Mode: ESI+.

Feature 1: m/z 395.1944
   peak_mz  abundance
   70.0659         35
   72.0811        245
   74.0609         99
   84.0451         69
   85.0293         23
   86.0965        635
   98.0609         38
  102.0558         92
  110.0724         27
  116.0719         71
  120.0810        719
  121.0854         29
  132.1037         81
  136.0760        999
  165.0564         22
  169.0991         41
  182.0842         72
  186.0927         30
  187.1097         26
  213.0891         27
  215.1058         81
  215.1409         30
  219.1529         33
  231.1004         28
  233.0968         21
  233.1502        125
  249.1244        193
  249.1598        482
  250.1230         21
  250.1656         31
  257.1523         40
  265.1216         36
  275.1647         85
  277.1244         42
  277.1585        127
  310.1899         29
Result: C18H27N4O6+; most likely C18H26N4O6 as [M+H]+. No structure assigned. Confidence 0.75. RT = 1.4 min.
Fragment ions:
- 72.0811 C4H10N+
- 74.0609 C3H8NO+
- 84.0451 C4H6NO+
- 86.0965 C5H12N+
- 102.0558 C4H8NO2+
- 120.0810 C8H10N+
- 136.0760 C8H10NO+
- 215.1058 C14H15O2+
- 233.1502 C10H21N2O4+
- 249.1244 C13H17N2O3+
- 249.1598 C14H21N2O2+

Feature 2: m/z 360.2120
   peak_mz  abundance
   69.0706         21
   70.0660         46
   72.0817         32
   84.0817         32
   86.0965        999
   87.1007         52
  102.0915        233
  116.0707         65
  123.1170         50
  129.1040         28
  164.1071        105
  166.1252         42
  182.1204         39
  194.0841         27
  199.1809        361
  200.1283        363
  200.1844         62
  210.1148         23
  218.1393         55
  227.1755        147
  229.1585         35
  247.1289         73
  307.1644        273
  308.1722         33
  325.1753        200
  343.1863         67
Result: [M+H]+ of C16H29N3O6; a weak lead is Leu-Leu-Asp, CC(C)CC(N)C(=O)NC(CC(C)C)C(=O)NC(CC(=O)O)C(=O)O or something close to it. Confidence 0.51. RT = 1.4 min.
Fragment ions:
- 70.0660 C4H8N+
- 86.0965 C5H12N+
- 102.0915 C5H12NO+
- 116.0707 C5H10NO2+
- 123.1170 C9H15+
- 164.1071 C10H14NO+
- 199.1809 C11H23N2O+
- 200.1283 C10H18NO3+
- 218.1393 C10H20NO4+
- 227.1755 C12H23N2O2+
- 247.1289 C10H19N2O5+
- 307.1644 C16H23N2O4+
- 325.1753 C16H25N2O5+
- 343.1863 C16H27N2O6+
Chance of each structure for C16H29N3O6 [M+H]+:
- Leu-Leu-Asp, CC(C)CC(N)C(=O)NC(CC(C)C)C(=O)NC(CC(=O)O)C(=O)O (30%)
- Leu-Ile-Asp, CCC(C)C(NC(=O)C(N)CC(C)C)C(=O)NC(CC(=O)O)C(=O)O (7%)
- Ile-Leu-Asp, CCC(C)C(N)C(=O)NC(CC(C)C)C(=O)NC(CC(=O)O)C(=O)O (5%)
- Ile-Ile-Asp, CCC(C)C(N)C(=O)NC(C(=O)NC(CC(=O)O)C(=O)O)C(C)CC (5%)
- other (53%)

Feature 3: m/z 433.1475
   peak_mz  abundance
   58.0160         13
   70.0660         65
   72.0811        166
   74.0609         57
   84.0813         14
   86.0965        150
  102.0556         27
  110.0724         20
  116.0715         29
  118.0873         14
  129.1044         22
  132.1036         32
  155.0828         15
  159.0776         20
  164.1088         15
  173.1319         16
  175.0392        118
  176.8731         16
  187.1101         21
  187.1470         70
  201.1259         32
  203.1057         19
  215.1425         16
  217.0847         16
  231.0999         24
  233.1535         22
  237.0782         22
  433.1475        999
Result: Best ion formula, uncertain: C18H26KN4O6+. This ion alone may not settle the call. Confidence 0.71. RT = 1.4 min.
Fragment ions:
- 70.0660 C4H8N+
- 72.0811 C4H10N+
- 74.0609 C3H8NO+
- 84.0813 C5H10N+
- 86.0965 C5H12N+
- 102.0556 C4H8NO2+
- 116.0715 C5H10NO2+
- 118.0873 C5H12NO2+
- 155.0828 C7H16KO+
- 159.0776 C6H11N2O3+
- 173.1319 C13H17+
- 187.1101 C11H13N3+•
- 187.1470 C14H19+
- 201.1259 C12H15N3+•
- 215.1425 C15H19O+
- 233.1535 C15H21O2+
- 433.1475 C18H26KN4O6+ (precursor)

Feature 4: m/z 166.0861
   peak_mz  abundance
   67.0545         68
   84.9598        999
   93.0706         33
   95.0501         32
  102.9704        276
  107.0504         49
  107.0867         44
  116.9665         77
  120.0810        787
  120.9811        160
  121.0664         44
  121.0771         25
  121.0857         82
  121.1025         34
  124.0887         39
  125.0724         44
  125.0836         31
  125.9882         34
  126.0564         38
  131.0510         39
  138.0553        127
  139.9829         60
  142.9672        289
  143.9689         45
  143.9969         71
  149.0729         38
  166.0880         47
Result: Ion formula C9H12NO2+; adduct and structure open. Some main peaks are unassigned, so the spectrum may be mixed. RT = 1.4 min

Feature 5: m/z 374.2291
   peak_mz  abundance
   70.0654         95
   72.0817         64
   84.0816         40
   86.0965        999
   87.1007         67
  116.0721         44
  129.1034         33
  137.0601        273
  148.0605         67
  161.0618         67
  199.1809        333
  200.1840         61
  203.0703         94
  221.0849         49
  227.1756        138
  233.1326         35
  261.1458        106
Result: [M+H]+ of C17H31N3O6; a weak lead is Ile-Ile-Glu, CCC(C)C(N)C(=O)NC(C(=O)NC(CCC(=O)O)C(=O)O)C(C)CC or something close to it. Confidence 0.51. RT = 1.4 min.
Fragment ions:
- 70.0654 C4H8N+
- 72.0817 C4H10N+
- 86.0965 C5H12N+
- 137.0601 C8H9O2+
- 148.0605 C5H10NO4+
- 199.1809 C11H23N2O+
- 203.0703 C12H11O3+
- 227.1756 C12H23N2O2+
- 261.1458 C11H21N2O5+
Chance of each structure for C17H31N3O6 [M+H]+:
- Ile-Ile-Glu, CCC(C)C(N)C(=O)NC(C(=O)NC(CCC(=O)O)C(=O)O)C(C)CC (16%)
- Leu-Leu-Glu, CC(C)CC(N)C(=O)NC(CC(C)C)C(=O)NC(CCC(=O)O)C(=O)O (10%)
- Ile-Leu-Glu, CCC(C)C(N)C(=O)NC(CC(C)C)C(=O)NC(CCC(=O)O)C(=O)O (7%)
- Leu-Ile-Glu, CCC(C)C(NC(=O)C(N)CC(C)C)C(=O)NC(CCC(=O)O)C(=O)O (5%)
- other (62%)

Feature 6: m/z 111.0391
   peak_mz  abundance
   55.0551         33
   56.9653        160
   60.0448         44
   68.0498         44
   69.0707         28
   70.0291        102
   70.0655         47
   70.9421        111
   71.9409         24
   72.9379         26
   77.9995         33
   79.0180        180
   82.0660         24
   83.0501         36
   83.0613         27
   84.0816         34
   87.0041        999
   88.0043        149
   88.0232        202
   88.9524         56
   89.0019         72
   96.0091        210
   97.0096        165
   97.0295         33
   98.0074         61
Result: Formula: undetermined. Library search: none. RT = 1.5 min

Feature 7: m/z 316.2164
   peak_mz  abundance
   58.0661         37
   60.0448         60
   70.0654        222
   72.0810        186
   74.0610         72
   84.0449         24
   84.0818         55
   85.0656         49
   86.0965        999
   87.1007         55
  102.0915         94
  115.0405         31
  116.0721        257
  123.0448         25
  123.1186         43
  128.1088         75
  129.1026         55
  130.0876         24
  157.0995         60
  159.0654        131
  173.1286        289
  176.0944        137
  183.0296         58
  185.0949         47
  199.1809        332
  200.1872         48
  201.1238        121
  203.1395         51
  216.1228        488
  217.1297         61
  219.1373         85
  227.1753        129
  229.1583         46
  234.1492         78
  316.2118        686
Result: Fragments with one fitting formula: 86.0965 C5H12N+, 84.0818 C5H10N+, 74.0610 C3H8NO+, 72.0810 C4H10N+, 70.0654 C4H8N+, 60.0448 C2H6NO+. Often a marker: 86.0965 (leucine or isoleucine immonium), 70.0654 (proline immonium); isomers are possible. Formula: undetermined. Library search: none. RT = 1.5 min

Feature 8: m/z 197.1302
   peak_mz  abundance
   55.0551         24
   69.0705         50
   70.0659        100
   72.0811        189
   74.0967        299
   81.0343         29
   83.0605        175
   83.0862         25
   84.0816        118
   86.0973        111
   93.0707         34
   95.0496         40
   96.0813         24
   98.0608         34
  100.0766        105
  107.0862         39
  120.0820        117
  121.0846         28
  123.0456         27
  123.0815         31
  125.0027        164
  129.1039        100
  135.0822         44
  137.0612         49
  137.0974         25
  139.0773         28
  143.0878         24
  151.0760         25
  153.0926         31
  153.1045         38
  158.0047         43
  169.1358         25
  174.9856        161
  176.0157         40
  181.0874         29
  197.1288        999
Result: C10H17N2O2+; most likely C10H16N2O2 as [M+H]+. No structure assigned. Confidence 0.70. RT = 1.5 min.
Fragment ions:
- 55.0551 C4H7+
- 69.0705 C5H9+
- 70.0659 C4H8N+
- 72.0811 C4H10N+
- 74.0967 C4H12N+
- 81.0343 C5H5O+
- 83.0605 C4H7N2+
- 83.0862 C6H11+
- 84.0816 C5H10N+
- 86.0973 C5H12N+
- 93.0707 C7H9+
- 95.0496 C6H7O+
- 96.0813 C6H10N+
- 98.0608 C5H8NO+
- 100.0766 C5H10NO+
- 107.0862 C8H11+
- 120.0820 C8H10N+
- 123.0815 C8H11O+
- 151.0760 C9H11O2+
- 197.1288 C10H17N2O2+ (precursor)

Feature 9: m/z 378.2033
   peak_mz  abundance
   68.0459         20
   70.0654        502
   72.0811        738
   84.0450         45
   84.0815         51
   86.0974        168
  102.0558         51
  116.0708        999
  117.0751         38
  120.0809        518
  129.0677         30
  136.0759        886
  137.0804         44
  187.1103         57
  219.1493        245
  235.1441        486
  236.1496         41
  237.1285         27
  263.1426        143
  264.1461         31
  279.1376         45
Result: [M+H]+ of C19H27N3O5; a weak lead is Tyr-Val-Pro, CC(C)C(NC(=O)C(N)Cc1ccc(O)cc1)C(=O)N1CCCC1C(=O)O or something close to it. Confidence 0.52. RT = 1.5 min.
Fragment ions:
- 70.0654 C4H8N+
- 72.0811 C4H10N+
- 84.0450 C4H6NO+
- 84.0815 C5H10N+
- 86.0974 C5H12N+
- 102.0558 C4H8NO2+
- 116.0708 C5H10NO2+
- 120.0809 C8H10N+
- 136.0759 C8H10NO+
- 219.1493 C13H19N2O+
- 235.1441 C13H19N2O2+
- 263.1426 C17H17N3+•
Chance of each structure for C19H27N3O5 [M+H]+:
- Val-Tyr-Pro, CC(C)C(N)C(=O)NC(Cc1ccc(O)cc1)C(=O)N1CCCC1C(=O)O (27%)
- Tyr-Val-Pro, CC(C)C(NC(=O)C(N)Cc1ccc(O)cc1)C(=O)N1CCCC1C(=O)O (20%)
- other (53%)

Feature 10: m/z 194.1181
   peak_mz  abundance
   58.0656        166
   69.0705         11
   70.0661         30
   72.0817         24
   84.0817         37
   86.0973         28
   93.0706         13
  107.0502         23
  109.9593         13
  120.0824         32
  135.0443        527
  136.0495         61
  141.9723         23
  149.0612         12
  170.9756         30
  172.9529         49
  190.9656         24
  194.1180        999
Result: [M]+ of C11H16NO2; a weak lead is (4-carboxyphenyl)methyl-trimethylazanium, C[N+](C)(C)Cc1ccc(C(=O)O)cc1 or something close to it. Confidence 0.51. RT = 1.5 min.
Fragment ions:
- 58.0656 C3H8N+
- 70.0661 C4H8N+
- 72.0817 C4H10N+
- 84.0817 C5H10N+
- 86.0973 C5H12N+
- 107.0502 C7H7O+
- 135.0443 C8H7O2+
- 194.1180 C11H16NO2+ (precursor)
Chance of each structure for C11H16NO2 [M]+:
- (4-carboxyphenyl)methyl-trimethylazanium, C[N+](C)(C)Cc1ccc(C(=O)O)cc1 (48%)
- (3-carboxyphenyl)methyl-trimethylazanium, C[N+](C)(C)Cc1cccc(C(=O)O)c1 (6%)
- other (46%)

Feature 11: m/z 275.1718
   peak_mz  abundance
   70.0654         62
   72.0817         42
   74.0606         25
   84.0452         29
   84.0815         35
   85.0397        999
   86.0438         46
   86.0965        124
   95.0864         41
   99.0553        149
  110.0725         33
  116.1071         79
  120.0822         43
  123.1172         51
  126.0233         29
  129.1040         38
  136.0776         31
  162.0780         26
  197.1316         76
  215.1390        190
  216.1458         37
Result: Fragments with one fitting formula: 123.1172 C9H15+, 99.0553 C4H7N2O+, 86.0965 C5H12N+, 85.0397 C3H5N2O+, 70.0654 C4H8N+. Formula candidates: C11H23N4O4+ (score 0.15, explains 77%). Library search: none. RT = 1.5 min

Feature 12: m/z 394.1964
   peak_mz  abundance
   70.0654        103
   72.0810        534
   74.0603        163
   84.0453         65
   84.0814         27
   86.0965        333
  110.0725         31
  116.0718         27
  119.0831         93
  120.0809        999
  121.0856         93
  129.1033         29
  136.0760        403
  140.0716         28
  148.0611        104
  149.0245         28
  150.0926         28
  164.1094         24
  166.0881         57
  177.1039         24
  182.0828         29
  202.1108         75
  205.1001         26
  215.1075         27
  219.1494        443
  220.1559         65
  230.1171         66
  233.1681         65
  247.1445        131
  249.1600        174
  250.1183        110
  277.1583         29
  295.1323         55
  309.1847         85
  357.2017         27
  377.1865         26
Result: [M+H]+ of C19H27N3O6; a weak lead is Val-Phe-Glu, CC(C)C(N)C(=O)NC(Cc1ccccc1)C(=O)NC(CCC(=O)O)C(=O)O or something close to it. Confidence 0.54. RT = 1.5 min.
Fragment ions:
- 70.0654 C4H8N+
- 72.0810 C4H10N+
- 74.0603 C3H8NO+
- 84.0453 C4H6NO+
- 86.0965 C5H12N+
- 120.0809 C8H10N+
- 136.0760 C8H10NO+
- 148.0611 C5H10NO4+
- 219.1494 C13H19N2O+
- 220.1559 C10H22NO4+
- 230.1171 C14H16NO2+
- 247.1445 C14H19N2O2+
- 249.1600 C14H21N2O2+
- 250.1183 C12H16N3O3+
Chance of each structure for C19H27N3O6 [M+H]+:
- Val-Phe-Glu, CC(C)C(N)C(=O)NC(Cc1ccccc1)C(=O)NC(CCC(=O)O)C(=O)O (54%)
- other (46%)

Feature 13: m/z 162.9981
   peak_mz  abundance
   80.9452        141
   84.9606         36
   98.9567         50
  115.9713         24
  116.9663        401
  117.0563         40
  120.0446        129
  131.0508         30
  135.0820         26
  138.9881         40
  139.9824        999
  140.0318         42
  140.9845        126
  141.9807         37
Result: Reads as inorganic or metal-containing ion. Confidence 0.80. RT = 1.5 min

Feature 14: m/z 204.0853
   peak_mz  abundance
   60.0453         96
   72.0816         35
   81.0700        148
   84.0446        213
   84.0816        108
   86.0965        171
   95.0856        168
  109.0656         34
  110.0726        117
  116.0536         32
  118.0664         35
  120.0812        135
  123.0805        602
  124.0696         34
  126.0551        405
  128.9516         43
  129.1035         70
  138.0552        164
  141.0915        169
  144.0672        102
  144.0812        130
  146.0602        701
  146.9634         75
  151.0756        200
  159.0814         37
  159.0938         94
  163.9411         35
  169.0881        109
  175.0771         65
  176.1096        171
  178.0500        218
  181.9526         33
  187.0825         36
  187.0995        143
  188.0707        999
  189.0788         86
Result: Best ion formula, uncertain: C8H14NO5+. Some main peaks are unassigned, so the spectrum may be mixed. RT = 1.5 min

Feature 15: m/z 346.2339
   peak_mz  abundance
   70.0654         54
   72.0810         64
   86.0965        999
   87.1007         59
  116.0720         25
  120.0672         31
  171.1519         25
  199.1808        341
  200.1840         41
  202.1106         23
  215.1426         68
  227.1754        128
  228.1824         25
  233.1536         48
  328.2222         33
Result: [M+H]+ of C16H31N3O5; a weak lead is Leu-Leu-Thr, CC(C)CC(N)C(=O)NC(CC(C)C)C(=O)NC(C(=O)O)C(C)O or something close to it. Confidence 0.51. RT = 1.6 min.
Fragment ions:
- 70.0654 C4H8N+
- 72.0810 C4H10N+
- 86.0965 C5H12N+
- 199.1808 C11H23N2O+
- 215.1426 C15H19O+
- 227.1754 C12H23N2O2+
- 233.1536 C15H21O2+

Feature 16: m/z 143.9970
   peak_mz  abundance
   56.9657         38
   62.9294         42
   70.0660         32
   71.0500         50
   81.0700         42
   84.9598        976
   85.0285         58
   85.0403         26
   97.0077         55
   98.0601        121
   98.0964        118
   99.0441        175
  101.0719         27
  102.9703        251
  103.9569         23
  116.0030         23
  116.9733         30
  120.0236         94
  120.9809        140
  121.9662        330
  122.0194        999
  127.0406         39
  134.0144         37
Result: Reads as inorganic or metal-containing ion. A better scan would help confirm this. Confidence 0.76. RT = 1.6 min

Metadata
Organism or sample type: Mus musculus
Instrument: Q-Exactive
Preparation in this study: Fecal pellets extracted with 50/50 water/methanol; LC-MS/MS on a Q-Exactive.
Study design: Fecal pellets were collected repeatedly over several weeks from male LDLR knockout mice on a high-fat diet. Mice were housed either in a chamber with intermittent hypoxia (IHH) or on the counter in room air, with different exposure durations. The study looks at how the exposure changes the fecal metabolome over time.
Dose: 8 weeks
Material: feces
Medium: high-fat diet
Time: collection 12
Cage: 2
Setting: In chamber
Extract: 50/50 water/methanol
Treatment: intermittent hypoxia (IHH)
Genotype: LDLR knockout
Latitude and longitude as deposited: 32.84 N, 117.26 W
Study: Mouse Fecal Metabolites
Tags: Mouse, Fecal, Feces
